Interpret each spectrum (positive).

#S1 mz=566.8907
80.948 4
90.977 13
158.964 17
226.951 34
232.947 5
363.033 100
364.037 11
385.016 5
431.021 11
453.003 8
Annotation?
Likely inorganic or metal-containing ion. A better scan would help confirm this. Confidence 0.75. It comes off at 0.9 min.

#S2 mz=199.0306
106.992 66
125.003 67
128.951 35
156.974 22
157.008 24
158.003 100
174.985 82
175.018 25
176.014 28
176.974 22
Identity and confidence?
Unknown. It comes off at 1.1 min.

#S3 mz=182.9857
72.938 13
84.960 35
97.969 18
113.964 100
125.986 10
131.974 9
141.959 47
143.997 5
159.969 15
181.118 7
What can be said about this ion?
Likely inorganic or metal-containing ion. Confidence 0.80. It comes off at 0.8 min.

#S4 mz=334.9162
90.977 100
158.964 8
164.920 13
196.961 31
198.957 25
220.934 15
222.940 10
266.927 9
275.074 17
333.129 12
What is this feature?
Likely inorganic or metal-containing ion. Confidence 0.65. It comes off at 0.9 min.

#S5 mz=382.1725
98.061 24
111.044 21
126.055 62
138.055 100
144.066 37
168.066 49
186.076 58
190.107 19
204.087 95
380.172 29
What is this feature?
Tentatively alpha-Fucp-(1->3)-GlcpNAcOMe, COC1OC(CO)C(O)C(OC2OC(C)C(O)C(O)C2O)C1NC(C)=O or a related isomer (C15H27NO10, [M+H]+). Class: Organooxygen compounds. Confidence 0.50. It comes off at 1.1 min.
Fragment ions: 204.087 = C8H14NO5+; 190.107 = C8H16NO4+; 186.076 = C8H12NO4+; 168.066 = C8H10NO3+; 144.066 = C6H10NO3+; 138.055 = C7H8NO2+; 126.055 = C6H8NO2+; 111.044 = C6H7O2+; 98.061 = C5H8NO+

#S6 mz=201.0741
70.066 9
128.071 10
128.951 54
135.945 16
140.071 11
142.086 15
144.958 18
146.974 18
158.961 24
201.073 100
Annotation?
Small ions: 70.066 C4H8N+. Possible markers: 70.066 (proline immonium). It comes off at 1.6 min.

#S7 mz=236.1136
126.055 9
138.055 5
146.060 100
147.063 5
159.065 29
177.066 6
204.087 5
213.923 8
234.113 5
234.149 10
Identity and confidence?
Ion formula probably C9H18NO6+. Confidence 0.66. It comes off at 1.6 min.
Fragment ions: 204.087 = C8H14NO5+; 159.065 = C7H11O4+; 146.060 = C9H8NO+; 138.055 = C7H8NO2+; 126.055 = C6H8NO2+
Chance of each structure: triacetin, CC(=O)OCC(COC(C)=O)OC(C)=O as [M+NH4]+: 0.09; Methyl 2-acetamido-2-deoxy-glucopyranoside, COC1OC(CO)C(O)C(O)C1NC(C)=O as [M+H]+: 0.04; something else: 0.87

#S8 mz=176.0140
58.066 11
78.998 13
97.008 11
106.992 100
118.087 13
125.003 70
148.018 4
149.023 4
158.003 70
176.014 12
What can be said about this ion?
Neutral losses: H2O to 158.003. It comes off at 0.9 min.

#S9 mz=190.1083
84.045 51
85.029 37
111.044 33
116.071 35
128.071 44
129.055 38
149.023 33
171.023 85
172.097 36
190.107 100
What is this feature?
Ion formula C8H16NO4+; adduct and structure open. Confidence 0.99. It comes off at 1.5 min.
Fragment ions: 190.107 = C8H16NO4+ (precursor); 172.097 = C8H14NO3+; 129.055 = C6H9O3+; 128.071 = C6H10NO2+; 116.071 = C5H10NO2+; 111.044 = C6H7O2+; 85.029 = C4H5O2+; 84.045 = C4H6NO+

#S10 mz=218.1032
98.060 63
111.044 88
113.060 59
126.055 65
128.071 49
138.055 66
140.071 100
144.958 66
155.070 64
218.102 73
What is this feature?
Likely formula C9H15NO5 ([M+H]+, ion C9H16NO5+). Confidence 0.86. It comes off at 1.6 min.
Fragment ions: 218.102 = C9H16NO5+ (precursor); 155.070 = C8H11O3+; 140.071 = C7H10NO2+; 138.055 = C7H8NO2+; 128.071 = C6H10NO2+; 126.055 = C6H8NO2+; 113.060 = C6H9O2+; 111.044 = C6H7O2+; 98.060 = C5H8NO+

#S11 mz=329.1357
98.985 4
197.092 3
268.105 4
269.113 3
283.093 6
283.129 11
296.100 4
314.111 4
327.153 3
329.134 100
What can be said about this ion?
Ion formula probably C14H21N2O7+. Confidence 0.89. It comes off at 1.3 min.
Fragment ions: 329.134 = C14H21N2O7+ (precursor); 314.111 = C13H18N2O7+•; 296.100 = C13H16N2O6+•; 283.129 = C13H19N2O5+; 283.093 = C12H15N2O6+; 269.113 = C12H17N2O5+; 268.105 = C12H16N2O5+•; 197.092 = C9H13N2O3+

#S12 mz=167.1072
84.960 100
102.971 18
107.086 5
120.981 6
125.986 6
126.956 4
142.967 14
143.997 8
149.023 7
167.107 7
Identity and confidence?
Ion formula probably C10H15O2+. Much of the strong signal is not assigned to this ion. It comes off at 0.6 min.

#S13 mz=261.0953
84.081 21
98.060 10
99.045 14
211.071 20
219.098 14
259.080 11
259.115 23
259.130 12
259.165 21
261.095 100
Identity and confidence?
Small ions: 99.045 C5H7O2+, 98.060 C5H8NO+, 84.081 C5H10N+. Possible markers: 84.081 (lysine or pipecolate immonium). It comes off at 1.6 min.

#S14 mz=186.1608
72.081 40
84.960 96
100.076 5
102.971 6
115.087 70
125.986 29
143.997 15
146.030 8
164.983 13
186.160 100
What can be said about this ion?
Small ions: 115.087 C5H11N2O+, 72.081 C4H10N+. It comes off at 0.9 min.

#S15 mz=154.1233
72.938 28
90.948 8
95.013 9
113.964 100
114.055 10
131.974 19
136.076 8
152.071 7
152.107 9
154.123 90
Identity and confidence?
Ion formula probably C9H16NO+. It comes off at 1.5 min.

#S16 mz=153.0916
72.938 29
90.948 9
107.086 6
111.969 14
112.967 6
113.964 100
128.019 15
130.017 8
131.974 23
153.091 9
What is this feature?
Likely formula C9H12O2 ([M+H]+, ion C9H13O2+). Much of the strong signal is not assigned to this ion. It comes off at 0.4 min.

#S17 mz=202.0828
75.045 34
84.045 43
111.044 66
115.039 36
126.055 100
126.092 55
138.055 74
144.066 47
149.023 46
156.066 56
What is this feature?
Ion formula probably C7H12N3O4+. Confidence 0.81. It comes off at 1.6 min.
Fragment ions: 144.066 = C6H10NO3+; 126.055 = C6H8NO2+; 115.039 = C5H7O3+; 111.044 = C6H7O2+; 84.045 = C4H6NO+; 75.045 = C3H7O2+

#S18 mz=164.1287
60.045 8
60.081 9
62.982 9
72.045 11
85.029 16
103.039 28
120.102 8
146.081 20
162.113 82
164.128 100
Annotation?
Likely formula C7H17NO3 ([M+H]+, ion C7H18NO3+). It comes off at 0.9 min.

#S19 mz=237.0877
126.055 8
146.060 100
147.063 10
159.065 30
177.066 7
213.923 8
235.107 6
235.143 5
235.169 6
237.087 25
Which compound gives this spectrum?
Ion formula probably C11H13N2O4+. Confidence 0.85. It comes off at 1.6 min.
Fragment ions: 237.087 = C11H13N2O4+ (precursor); 177.066 = C9H9N2O2+; 159.065 = C7H11O4+; 146.060 = C9H8NO+; 126.055 = C6H8NO2+
Chance of each structure for C11H12N2O4 [M+H]+: Formylkynurenine, NC(CC(=O)c1ccccc1NC=O)C(=O)O: 0.19; 3-(3-hydroxy-2-oxo-2,3-dihydro-1H-indol-3-yl)-alanine, NC(CC1(O)C(=O)Nc2ccccc21)C(=O)O: 0.04; something else: 0.77

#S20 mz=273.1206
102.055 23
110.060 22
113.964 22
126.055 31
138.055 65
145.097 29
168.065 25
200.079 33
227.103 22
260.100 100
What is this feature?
Small ions: 145.097 C6H13N2O2+, 102.055 C4H8NO2+. It comes off at 1.1 min.

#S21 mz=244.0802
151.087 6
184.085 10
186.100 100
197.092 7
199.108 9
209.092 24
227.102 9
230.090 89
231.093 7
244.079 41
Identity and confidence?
Ion formula C8H15NNaO6+; adduct and structure open. Another ion of the same compound would help confirm this. Much of the strong signal is not assigned to this ion. It comes off at 1.0 min.

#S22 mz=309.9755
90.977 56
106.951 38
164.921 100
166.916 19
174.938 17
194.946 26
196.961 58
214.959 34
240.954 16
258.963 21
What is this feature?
Likely inorganic or metal-containing ion. Confidence 0.65. It comes off at 0.9 min.

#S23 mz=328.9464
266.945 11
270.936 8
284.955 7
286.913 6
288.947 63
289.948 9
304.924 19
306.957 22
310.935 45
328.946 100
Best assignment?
Likely inorganic or metal-containing ion. Confidence 0.65. It comes off at 0.8 min.

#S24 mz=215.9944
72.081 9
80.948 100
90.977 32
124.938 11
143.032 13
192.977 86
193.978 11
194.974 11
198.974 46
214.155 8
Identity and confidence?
No annotation. It comes off at 0.9 min.

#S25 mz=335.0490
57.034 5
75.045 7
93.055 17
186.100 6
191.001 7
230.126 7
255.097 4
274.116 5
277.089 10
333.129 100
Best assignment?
Small ions: 93.055 C3H9O3+, 75.045 C3H7O2+. It comes off at 1.0 min.

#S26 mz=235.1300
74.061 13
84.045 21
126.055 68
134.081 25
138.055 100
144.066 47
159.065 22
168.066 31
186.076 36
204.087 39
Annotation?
Likely formula C9H18N2O5 ([M+H]+, ion C9H19N2O5+). Confidence 0.78. It comes off at 1.3 min.
Fragment ions: 204.087 = C8H14NO5+; 186.076 = C8H12NO4+; 168.066 = C8H10NO3+; 159.065 = C7H11O4+; 144.066 = C6H10NO3+; 138.055 = C7H8NO2+; 134.081 = C5H12NO3+; 126.055 = C6H8NO2+; 84.045 = C4H6NO+; 74.061 = C3H8NO+
Chance of each structure for C9H18N2O5 [M+H]+: CNC1OC(CO)C(O)C(O)C1NC(C)=O (in silico): 0.05; COC1OC(CN)C(O)C(O)C1NC(C)=O: 0.05; something else: 0.90

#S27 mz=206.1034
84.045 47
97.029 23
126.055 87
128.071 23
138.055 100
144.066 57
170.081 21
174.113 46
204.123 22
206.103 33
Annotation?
Likely formula C8H15NO5 ([M+H]+, ion C8H16NO5+). Confidence 0.84. It comes off at 1.3 min.
Fragment ions: 206.103 = C8H16NO5+ (precursor); 170.081 = C8H12NO3+; 144.066 = C6H10NO3+; 138.055 = C7H8NO2+; 128.071 = C6H10NO2+; 126.055 = C6H8NO2+; 97.029 = C5H5O2+; 84.045 = C4H6NO+
Chance of each structure for C8H15NO5 [M+H]+: 2-(Acetylamino)-2,6-Dideoxy-Alpha-Galactopyranose, CC(=O)NC1C(O)OC(C)C(O)C1O: 0.39; COC1OC(CO)C(O)C1NC(C)=O: 0.10; 1-Deoxy-N-acetylglucosamine, CC(=O)NC1COC(CO)C(O)C1O: 0.03; something else: 0.48

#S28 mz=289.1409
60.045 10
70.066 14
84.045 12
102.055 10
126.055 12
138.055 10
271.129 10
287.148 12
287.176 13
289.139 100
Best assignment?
Ion formula probably C12H21N2O6+. Confidence 0.90. It comes off at 1.0 min.
Fragment ions: 289.139 = C12H21N2O6+ (precursor); 271.129 = C12H19N2O5+; 138.055 = C7H8NO2+; 126.055 = C6H8NO2+; 102.055 = C4H8NO2+; 84.045 = C4H6NO+; 70.066 = C4H8N+; 60.045 = C2H6NO+

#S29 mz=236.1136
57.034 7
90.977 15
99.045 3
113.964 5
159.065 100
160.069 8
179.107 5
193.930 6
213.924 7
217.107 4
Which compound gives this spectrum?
Tentatively triacetin, CC(=O)OCC(COC(C)=O)OC(C)=O or a related isomer (C9H14O6, [M+NH4]+). Confidence 0.65. It comes off at 0.1 min.
Fragment ions: 159.065 = C7H11O4+; 57.034 = C3H5O+
Chance of each structure for C9H14O6 [M+NH4]+: triacetin, CC(=O)OCC(COC(C)=O)OC(C)=O: 0.46; something else: 0.54

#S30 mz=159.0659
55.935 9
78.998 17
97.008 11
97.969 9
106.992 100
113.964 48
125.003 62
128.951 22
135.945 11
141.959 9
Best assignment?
Ion formula probably C7H11O4+. A better scan would help confirm this. Much of the strong signal is not assigned to this ion. It comes off at 1.2 min.

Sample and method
Listed for the study as a whole: Synechococcus, environmental samples
Mass spectrometer: Q Exactive HF-X
Preparation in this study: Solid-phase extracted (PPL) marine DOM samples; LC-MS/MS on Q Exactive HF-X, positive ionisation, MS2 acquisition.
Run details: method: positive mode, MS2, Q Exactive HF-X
Dataset: DOM Interlab-LCMS 2021 - lab 18
